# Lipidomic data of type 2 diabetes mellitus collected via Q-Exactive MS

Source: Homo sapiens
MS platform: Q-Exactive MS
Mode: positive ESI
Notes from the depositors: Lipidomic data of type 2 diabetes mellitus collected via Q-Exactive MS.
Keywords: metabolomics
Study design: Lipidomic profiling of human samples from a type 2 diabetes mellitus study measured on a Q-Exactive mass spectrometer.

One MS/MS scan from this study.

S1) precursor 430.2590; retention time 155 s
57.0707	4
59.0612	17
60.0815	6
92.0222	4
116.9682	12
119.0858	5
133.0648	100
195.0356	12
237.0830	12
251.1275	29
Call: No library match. No formula scored well. Fragments with one fitting formula: 133.0648 C9H9O+, 119.0858 C9H11+, 60.0815 C3H10N+.
